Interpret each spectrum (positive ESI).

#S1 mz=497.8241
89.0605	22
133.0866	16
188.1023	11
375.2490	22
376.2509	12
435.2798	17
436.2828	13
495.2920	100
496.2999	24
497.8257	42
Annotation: By mass alone: 133.0866 C6H13O3+, 89.0605 C4H9O2+. It comes off at 6.7 min.

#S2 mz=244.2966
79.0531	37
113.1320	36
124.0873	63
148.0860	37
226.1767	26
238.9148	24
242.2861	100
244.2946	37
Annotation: No annotation. It comes off at 7.0 min.

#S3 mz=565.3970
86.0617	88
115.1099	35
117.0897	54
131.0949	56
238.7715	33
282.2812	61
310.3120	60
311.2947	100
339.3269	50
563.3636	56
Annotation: Unknown. It comes off at 8.5 min.

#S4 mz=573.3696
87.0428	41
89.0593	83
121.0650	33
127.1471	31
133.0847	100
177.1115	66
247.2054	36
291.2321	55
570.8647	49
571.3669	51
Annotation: By mass alone: 127.1471 C9H19+, 121.0650 C8H9O+, 89.0593 C4H9O2+. It comes off at 6.2 min.

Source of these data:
Source: Homo sapiens
Instrument: maXis impact HD
Study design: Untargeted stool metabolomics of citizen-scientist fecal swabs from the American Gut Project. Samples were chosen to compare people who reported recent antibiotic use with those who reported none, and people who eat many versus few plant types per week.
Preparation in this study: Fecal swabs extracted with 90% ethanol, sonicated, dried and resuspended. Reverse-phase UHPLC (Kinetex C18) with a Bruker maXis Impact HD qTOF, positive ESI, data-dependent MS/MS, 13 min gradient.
Extract: 90% ethanol-water
Method: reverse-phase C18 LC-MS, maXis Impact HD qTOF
Material: stool (fecal swab)
Study: American Gut Phase 1 - Metabolomics
Keywords: human, stool, fecal, metabolome
Accession: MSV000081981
